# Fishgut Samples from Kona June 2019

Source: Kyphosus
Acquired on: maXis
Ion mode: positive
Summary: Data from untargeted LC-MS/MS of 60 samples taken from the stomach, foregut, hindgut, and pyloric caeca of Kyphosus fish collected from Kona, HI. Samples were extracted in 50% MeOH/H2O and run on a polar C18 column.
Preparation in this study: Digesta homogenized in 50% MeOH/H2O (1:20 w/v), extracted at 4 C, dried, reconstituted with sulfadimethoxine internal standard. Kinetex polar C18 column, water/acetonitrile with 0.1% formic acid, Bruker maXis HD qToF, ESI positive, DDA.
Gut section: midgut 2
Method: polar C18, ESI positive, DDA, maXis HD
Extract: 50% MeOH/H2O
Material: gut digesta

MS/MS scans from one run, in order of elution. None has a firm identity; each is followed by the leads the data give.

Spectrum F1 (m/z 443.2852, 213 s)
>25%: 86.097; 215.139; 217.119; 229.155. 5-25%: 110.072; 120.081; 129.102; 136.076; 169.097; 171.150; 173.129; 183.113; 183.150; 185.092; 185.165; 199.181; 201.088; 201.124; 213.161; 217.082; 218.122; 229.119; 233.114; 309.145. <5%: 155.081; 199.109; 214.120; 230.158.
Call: Likely formula C21H38N4O6 ([M+H]+, ion C21H39N4O6+).
Fragment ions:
86.097 C5H12N+
110.072 C5H8N3+
120.081 C8H10N+
129.102 C6H13N2O+
136.076 C8H10NO+
155.081 C7H11N2O2+
169.097 C8H13N2O2+
171.150 C9H19N2O+
173.129 C8H17N2O2+
183.113 C9H15N2O2+
183.150 C10H19N2O+
185.092 C8H13N2O3+
185.165 C10H21N2O+
199.109 C9H15N2O3+
199.181 C11H23N2O+
201.088 C8H13N2O4+
201.124 C9H17N2O3+
213.161 C11H21N2O2+
214.120 C9H16N3O3+
215.139 C10H19N2O3+
217.082 C8H13N2O5+
217.119 C9H17N2O4+
229.119 C10H17N2O4+
229.155 C11H21N2O3+
233.114 C9H17N2O5+
Possible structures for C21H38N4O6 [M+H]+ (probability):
CCC(C)C(N)C(=O)NC(C(=O)N1CCCC1C(=O)NC(C(=O)O)C(C)O)C(C)CC (in silico) 4%
CCC(C)C(NC(=O)C(N)CC(C)C)C(=O)N1CCCC1C(=O)NC(C(=O)O)C(C)O (in silico) 3%
CC(C)CC(N)C(=O)NC(CC(C)C)C(=O)N1CCCC1C(=O)NC(C(=O)O)C(C)O (in silico) 3%
other 90%

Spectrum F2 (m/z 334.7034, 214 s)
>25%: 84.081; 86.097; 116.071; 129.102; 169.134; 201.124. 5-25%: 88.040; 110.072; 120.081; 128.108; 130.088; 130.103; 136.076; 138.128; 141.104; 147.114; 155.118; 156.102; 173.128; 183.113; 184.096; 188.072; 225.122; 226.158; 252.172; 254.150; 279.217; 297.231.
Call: Low-mass fragments fit 128.108 C7H14NO+, 120.081 C8H10N+, 116.071 C5H10NO2+, 86.097 C5H12N+, 84.081 C5H10N+.

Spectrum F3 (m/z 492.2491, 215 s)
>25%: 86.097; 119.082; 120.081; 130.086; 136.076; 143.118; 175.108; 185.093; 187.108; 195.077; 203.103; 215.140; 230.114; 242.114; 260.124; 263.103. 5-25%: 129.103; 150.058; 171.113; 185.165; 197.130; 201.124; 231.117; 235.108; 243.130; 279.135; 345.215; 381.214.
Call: Low-mass fragments fit 129.103 C6H13N2O+, 120.081 C8H10N+, 119.082 C4H11N2O2+, 86.097 C5H12N+.

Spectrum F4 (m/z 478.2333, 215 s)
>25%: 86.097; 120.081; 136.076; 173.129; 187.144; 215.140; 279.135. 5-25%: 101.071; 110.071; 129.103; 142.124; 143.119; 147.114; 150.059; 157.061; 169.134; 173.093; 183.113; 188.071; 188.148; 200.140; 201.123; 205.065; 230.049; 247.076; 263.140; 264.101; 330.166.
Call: Likely formula C19H35N5O7S ([M+H]+, ion C19H36N5O7S+). A better scan would help confirm this.
Fragment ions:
86.097 C5H12N+
101.071 C4H9N2O+
110.071 C5H8N3+
120.081 C8H10N+
129.103 C6H13N2O+
136.076 C8H10NO+
142.124 C8H16NO+
143.119 C7H15N2O+
150.059 C5H12NO2S+
157.061 C6H9N2O3+
169.134 C9H17N2O+
173.093 C7H13N2O3+
173.129 C8H17N2O2+
183.113 C9H15N2O2+
187.144 C9H19N2O2+
188.071 C11H10NO2+
200.140 C9H18N3O2+
201.123 C9H17N2O3+
215.140 C10H19N2O3+
230.049 C9H12NO4S+
263.140 C14H19N2O3+
264.101 C9H18N3O4S+
279.135 C14H19N2O4+ (C5H17N3O3S lost)
Possible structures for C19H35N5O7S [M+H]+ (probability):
CSCCC(NC(=O)C(CCC(N)=O)NC(=O)C(CC(C)C)NC(=O)C(N)CO)C(=O)O (in silico) 6%
CCC(C)C(NC(=O)C(N)CO)C(=O)NC(CCC(N)=O)C(=O)NC(CCSC)C(=O)O (in silico) 5%
other 89%

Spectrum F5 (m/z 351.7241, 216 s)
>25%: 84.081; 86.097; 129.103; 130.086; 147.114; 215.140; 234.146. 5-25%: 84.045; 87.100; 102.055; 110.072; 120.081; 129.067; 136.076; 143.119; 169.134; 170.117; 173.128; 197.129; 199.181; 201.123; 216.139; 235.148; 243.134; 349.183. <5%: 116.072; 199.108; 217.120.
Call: Low-mass fragments fit 129.103 C6H13N2O+, 129.067 C5H9N2O2+, 120.081 C8H10N+, 110.072 C5H8N3+, 102.055 C4H8NO2+, 86.097 C5H12N+, 84.081 C5H10N+, 84.045 C4H6NO+.

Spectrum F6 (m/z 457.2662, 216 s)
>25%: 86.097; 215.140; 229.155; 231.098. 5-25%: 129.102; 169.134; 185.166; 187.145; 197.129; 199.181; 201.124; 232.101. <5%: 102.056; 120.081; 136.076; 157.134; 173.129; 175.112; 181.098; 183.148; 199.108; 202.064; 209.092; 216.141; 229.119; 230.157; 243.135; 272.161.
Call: Likely formula C21H36N4O7 ([M+H]+, ion C21H37N4O7+).
Fragment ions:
86.097 C5H12N+
129.102 C6H13N2O+
169.134 C9H17N2O+
181.098 C9H13N2O2+
185.166 C10H21N2O+
187.145 C9H19N2O2+
197.129 C10H17N2O2+
199.181 C11H23N2O+
201.124 C9H17N2O3+
215.140 C10H19N2O3+
229.155 C11H21N2O3+
231.098 C9H15N2O5+
272.161 C12H22N3O4+ (C9H15NO3 lost)

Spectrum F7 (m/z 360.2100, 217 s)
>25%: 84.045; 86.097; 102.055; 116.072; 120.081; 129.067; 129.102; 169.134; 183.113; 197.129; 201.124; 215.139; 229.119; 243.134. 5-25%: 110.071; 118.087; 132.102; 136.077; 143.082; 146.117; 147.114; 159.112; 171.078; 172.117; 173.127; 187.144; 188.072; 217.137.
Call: Low-mass fragments fit 147.114 C6H15N2O2+, 143.082 C6H11N2O2+, 136.077 C8H10NO+, 120.081 C8H10N+, 118.087 C5H12NO2+, 116.072 C5H10NO2+, 110.071 C5H8N3+, 102.055 C4H8NO2+, 86.097 C5H12N+, 84.045 C4H6NO+.

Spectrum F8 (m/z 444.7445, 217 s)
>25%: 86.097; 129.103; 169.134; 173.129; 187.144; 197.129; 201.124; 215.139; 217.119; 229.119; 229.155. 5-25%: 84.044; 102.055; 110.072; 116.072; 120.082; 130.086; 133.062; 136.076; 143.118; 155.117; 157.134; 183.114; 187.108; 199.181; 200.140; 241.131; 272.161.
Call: Low-mass fragments fit 157.134 C8H17N2O+, 136.076 C8H10NO+, 120.082 C8H10N+, 116.072 C5H10NO2+, 102.055 C4H8NO2+, 86.097 C5H12N+, 84.044 C4H6NO+.

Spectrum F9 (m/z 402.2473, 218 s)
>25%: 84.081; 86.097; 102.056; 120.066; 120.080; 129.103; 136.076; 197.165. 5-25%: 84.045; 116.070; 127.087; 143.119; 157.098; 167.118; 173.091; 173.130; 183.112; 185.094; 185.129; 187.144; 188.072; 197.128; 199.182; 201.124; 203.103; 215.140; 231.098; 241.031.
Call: Low-mass fragments fit 157.098 C7H13N2O2+, 143.119 C7H15N2O+, 129.103 C6H13N2O+, 127.087 C6H11N2O+, 120.080 C8H10N+, 120.066 C4H10NO3+, 116.070 C5H10NO2+, 102.056 C4H8NO2+, 86.097 C5H12N+, 84.081 C5H10N+, 84.045 C4H6NO+.

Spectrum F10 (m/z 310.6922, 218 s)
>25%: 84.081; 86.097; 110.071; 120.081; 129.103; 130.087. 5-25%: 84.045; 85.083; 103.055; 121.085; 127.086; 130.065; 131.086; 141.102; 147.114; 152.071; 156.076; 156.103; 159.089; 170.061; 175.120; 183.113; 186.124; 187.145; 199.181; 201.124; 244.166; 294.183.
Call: Low-mass fragments fit 110.071 C5H8N3+, 103.055 C8H7+, 86.097 C5H12N+, 84.081 C5H10N+, 84.045 C4H6NO+.

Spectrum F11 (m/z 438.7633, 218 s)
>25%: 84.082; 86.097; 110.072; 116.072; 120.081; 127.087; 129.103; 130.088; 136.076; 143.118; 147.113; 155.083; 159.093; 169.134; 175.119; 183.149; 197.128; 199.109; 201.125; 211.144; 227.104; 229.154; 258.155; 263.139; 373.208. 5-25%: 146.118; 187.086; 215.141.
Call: Low-mass fragments fit 169.134 C9H17N2O+, 159.093 C10H11N2+, 147.113 C6H15N2O2+, 146.118 C7H16NO2+, 143.118 C7H15N2O+, 129.103 C6H13N2O+, 120.081 C8H10N+, 116.072 C5H10NO2+, 110.072 C5H8N3+, 86.097 C5H12N+, 84.082 C5H10N+.

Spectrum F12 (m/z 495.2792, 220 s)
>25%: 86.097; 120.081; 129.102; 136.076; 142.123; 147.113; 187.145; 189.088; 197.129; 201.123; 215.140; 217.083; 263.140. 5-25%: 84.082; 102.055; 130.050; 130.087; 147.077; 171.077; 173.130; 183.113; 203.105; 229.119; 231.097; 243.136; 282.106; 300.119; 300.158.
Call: Low-mass fragments fit 147.113 C6H15N2O2+, 130.087 C6H12NO2+, 130.050 C5H8NO3+, 120.081 C8H10N+, 102.055 C4H8NO2+, 86.097 C5H12N+, 84.082 C5H10N+.

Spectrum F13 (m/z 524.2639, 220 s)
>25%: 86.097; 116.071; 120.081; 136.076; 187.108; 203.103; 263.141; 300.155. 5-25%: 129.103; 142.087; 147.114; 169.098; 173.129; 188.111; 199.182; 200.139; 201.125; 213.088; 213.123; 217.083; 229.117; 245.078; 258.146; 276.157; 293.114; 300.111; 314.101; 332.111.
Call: Low-mass fragments fit 142.087 C7H12NO2+, 136.076 C8H10NO+, 129.103 C6H13N2O+, 120.081 C8H10N+, 116.071 C5H10NO2+, 86.097 C5H12N+.

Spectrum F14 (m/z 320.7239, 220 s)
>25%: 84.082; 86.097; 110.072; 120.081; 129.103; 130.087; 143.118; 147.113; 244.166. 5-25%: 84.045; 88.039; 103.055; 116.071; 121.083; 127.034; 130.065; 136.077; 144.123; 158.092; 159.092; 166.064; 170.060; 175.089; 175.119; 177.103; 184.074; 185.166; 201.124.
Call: Low-mass fragments fit 120.081 C8H10N+, 116.071 C5H10NO2+, 103.055 C8H7+, 88.039 C3H6NO2+, 86.097 C5H12N+, 84.082 C5H10N+, 84.045 C4H6NO+.

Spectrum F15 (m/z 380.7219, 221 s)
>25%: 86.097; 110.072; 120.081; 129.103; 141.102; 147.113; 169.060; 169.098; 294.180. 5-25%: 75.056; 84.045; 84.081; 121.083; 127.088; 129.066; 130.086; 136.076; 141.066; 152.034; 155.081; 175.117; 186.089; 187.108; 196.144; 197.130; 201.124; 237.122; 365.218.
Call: Low-mass fragments fit 147.113 C6H15N2O2+, 141.066 C6H9N2O2+, 129.103 C6H13N2O+, 129.066 C5H9N2O2+, 127.088 C6H11N2O+, 120.081 C8H10N+, 86.097 C5H12N+, 84.081 C5H10N+, 84.045 C4H6NO+, 75.056 C2H7N2O+.

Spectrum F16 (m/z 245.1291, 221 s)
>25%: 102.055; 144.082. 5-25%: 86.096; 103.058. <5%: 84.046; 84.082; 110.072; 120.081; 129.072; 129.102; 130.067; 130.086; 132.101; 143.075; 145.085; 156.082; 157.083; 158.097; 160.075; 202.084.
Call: Likely formula C14H16N2O2 ([M+H]+, ion C14H17N2O2+).
Fragment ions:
86.096 C5H12N+ (C9H5NO2 lost)
102.055 C4H8NO2+ (C10H9N lost)
144.082 C10H10N+ (C4H7NO2 lost)
Possible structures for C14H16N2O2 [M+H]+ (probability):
methyl 2-(1,3,4,9-tetrahydropyrido[3,4-b]indol-2-yl)acetate, COC(=O)CN1CCc2c([nH]c3ccccc23)C1 21%
COC(=O)C1Cc2c([nH]c3ccccc23)CN1C 7%
2-(1,3,4,9-tetrahydropyrido[3,4-b]indol-2-yl)propanoic acid, CC(C(=O)O)N1CCc2c([nH]c3ccccc23)C1 5%
CCOC(=O)C1Cc2c([nH]c3ccccc23)CN1 3%
other 64%

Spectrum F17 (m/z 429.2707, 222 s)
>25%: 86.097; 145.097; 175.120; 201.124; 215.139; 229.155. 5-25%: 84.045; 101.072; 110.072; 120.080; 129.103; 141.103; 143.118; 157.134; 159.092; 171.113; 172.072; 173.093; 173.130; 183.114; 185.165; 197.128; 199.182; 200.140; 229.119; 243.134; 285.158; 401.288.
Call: Likely formula C20H36N4O6 ([M+H]+, ion C20H37N4O6+). A better scan would help confirm this.
Fragment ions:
84.045 C4H6NO+
86.097 C5H12N+
101.072 C4H9N2O+
110.072 C5H8N3+
120.080 C8H10N+
129.103 C6H13N2O+
141.103 C7H13N2O+
143.118 C7H15N2O+
145.097 C6H13N2O2+
157.134 C8H17N2O+
159.092 C10H11N2+
171.113 C8H15N2O2+
172.072 C6H10N3O3+
173.093 C7H13N2O3+
175.120 C6H15N4O2+
183.114 C9H15N2O2+
185.165 C10H21N2O+
199.182 C11H23N2O+
200.140 C9H18N3O2+
201.124 C9H17N2O3+
215.139 C10H19N2O3+
229.119 C10H17N2O4+
229.155 C11H21N2O3+
243.134 C11H19N2O4+ (C9H18N2O2 lost)
Possible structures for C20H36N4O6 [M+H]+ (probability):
CCC(C)C(NC(=O)C1CCCN1C(=O)C(NC(=O)C(N)C(C)O)C(C)C)C(=O)O (in silico) 6%
CC(C)CC(NC(=O)C1CCCN1C(=O)C(NC(=O)C(N)C(C)O)C(C)C)C(=O)O (in silico) 5%
other 89%

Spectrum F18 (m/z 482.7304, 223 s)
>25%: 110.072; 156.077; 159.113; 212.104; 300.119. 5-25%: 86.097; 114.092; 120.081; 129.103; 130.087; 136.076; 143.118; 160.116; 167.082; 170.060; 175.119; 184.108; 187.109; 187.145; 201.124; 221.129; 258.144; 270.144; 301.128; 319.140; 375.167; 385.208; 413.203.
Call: Low-mass fragments fit 156.077 C6H10N3O2+, 136.076 C8H10NO+, 130.087 C6H12NO2+, 129.103 C6H13N2O+, 120.081 C8H10N+, 114.092 C6H12NO+, 86.097 C5H12N+.

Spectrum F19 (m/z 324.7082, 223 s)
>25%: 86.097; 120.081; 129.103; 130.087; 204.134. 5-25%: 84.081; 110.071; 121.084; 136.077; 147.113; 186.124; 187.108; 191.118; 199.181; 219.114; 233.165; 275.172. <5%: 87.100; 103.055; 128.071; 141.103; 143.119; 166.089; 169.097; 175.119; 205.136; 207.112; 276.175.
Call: Low-mass fragments fit 120.081 C8H10N+, 110.071 C5H8N3+, 86.097 C5H12N+, 84.081 C5H10N+.
